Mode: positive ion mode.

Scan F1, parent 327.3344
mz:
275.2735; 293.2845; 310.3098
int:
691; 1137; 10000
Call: Ion C20H43N2O+, likely [M+H]+ of C20H42N2O; structure open. Observed at 217 s.
Peaks:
- 310.3098: C20H40NO+

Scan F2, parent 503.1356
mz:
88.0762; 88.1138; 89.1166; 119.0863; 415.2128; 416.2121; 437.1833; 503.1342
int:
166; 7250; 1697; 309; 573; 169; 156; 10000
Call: Best ion formula, uncertain: C20H34KO8P2+. Another ion of the same compound would help confirm this. Observed at 41 s.

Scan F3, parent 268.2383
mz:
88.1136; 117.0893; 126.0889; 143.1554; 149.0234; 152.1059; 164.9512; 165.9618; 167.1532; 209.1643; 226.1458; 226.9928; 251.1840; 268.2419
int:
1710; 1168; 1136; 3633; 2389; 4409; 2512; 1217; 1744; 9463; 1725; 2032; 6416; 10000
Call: Neutral losses: C3H9N to 209.1643. Observed at 657 s.

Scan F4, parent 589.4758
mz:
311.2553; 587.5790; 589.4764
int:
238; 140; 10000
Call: Best ion formula, uncertain: C35H66NaO5+. Observed at 450 s.
Peaks:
- 311.2553: C17H36NaO3+
- 589.4764: C35H66NaO5+ precursor

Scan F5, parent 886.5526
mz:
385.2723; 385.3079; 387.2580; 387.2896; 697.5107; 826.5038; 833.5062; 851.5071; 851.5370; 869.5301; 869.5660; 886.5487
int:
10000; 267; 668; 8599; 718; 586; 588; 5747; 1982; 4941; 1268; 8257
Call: Neutral losses: NH3 to 869.5301. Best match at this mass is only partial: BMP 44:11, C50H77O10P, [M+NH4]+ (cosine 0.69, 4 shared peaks). Observed at 299 s.

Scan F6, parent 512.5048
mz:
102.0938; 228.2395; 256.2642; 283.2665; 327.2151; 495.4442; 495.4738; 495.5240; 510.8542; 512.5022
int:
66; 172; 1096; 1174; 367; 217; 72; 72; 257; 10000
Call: Composition C32H66NO3+; not identified further. A better scan would help confirm this. Observed at 455 s.

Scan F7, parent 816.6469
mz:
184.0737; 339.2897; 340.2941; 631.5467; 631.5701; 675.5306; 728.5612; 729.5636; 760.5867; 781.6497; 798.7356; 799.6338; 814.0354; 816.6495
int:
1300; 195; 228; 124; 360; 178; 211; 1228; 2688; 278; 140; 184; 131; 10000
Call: Ion C46H91NO8P+, likely [M+H]+ of C46H90NO8P; structure open. Observed at 434 s.
Peaks:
- 184.0737: C5H15NO4P+
- 339.2897: C21H39O3+
- 631.5467: C37H76O5P+
- 675.5306: C38H76O7P+
- 728.5612: C41H79NO7P+
- 760.5867: C42H83NO8P+
- 816.6495: C46H91NO8P+ precursor

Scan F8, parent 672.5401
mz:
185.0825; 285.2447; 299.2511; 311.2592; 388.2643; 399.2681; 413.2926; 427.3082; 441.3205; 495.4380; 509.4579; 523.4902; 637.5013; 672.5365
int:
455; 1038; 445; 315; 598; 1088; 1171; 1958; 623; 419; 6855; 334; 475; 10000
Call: Best ion formula, uncertain: C38H74NO8+. Observed at 361 s.
Peaks:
- 285.2447: C20H31N+•
- 311.2592: C19H35O3+
- 427.3082: C24H43O6+
- 441.3205: C25H45O6+
- 509.4579: C32H61O4+
- 523.4902: C37H63O+
- 637.5013: C38H69O7+
- 672.5365: C38H74NO8+ precursor

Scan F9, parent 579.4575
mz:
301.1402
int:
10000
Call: Candidate ion formulas, none certain: C30H63N2O8+ (93% of fragment height). Observed at 422 s.

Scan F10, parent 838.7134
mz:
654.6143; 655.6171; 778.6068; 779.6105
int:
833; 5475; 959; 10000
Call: Best ion formula, uncertain: C50H96NO8+. A better scan would help confirm this. Observed at 493 s.

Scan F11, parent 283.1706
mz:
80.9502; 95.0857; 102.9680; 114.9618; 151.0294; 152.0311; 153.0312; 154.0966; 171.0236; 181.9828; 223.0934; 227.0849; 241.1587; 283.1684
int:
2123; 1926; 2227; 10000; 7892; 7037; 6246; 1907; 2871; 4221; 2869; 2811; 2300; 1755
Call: By mass alone: 95.0857 C7H11+. Observed at 659 s.

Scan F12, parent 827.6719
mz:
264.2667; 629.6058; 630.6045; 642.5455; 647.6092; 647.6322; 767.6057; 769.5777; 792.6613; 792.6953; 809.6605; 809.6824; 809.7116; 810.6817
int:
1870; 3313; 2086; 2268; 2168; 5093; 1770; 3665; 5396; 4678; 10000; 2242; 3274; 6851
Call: Neutral losses: H2O to 809.6605, C6H12O6 to 647.6092. Observed at 403 s.

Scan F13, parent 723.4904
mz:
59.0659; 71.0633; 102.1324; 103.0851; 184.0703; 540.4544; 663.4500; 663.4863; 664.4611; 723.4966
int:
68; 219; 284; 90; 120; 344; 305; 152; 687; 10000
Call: Best ion formula, uncertain: C39H73NaO8P+. Another ion of the same compound would help confirm this. Observed at 327 s.

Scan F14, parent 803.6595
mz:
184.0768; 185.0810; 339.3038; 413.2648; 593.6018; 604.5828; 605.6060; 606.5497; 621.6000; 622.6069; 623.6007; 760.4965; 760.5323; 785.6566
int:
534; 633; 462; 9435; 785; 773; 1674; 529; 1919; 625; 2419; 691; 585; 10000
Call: Best ion formula, uncertain: C45H92N2O7P+. Observed at 466 s.
Peaks:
- 184.0768: C12H10NO+
- 185.0810: C9H13O4+
- 339.3038: C25H39+
- 605.6060: C44H77+
- 621.6000: C44H77O+
- 785.6566: C45H90N2O6P+

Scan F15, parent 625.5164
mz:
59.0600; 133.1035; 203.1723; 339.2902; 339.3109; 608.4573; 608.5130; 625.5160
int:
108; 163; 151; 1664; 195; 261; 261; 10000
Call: Best ion formula, uncertain: C41H69O4+. Observed at 326 s.
Peaks:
- 339.2902: C21H39O3+
- 608.5130: C41H68O3+•
- 625.5160: C41H69O4+ precursor

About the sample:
Species: Mus musculus
Strain: C57BL/6
Treatment: control diet
Time: 16 weeks of age
Material: dorsal root ganglia
Dataset: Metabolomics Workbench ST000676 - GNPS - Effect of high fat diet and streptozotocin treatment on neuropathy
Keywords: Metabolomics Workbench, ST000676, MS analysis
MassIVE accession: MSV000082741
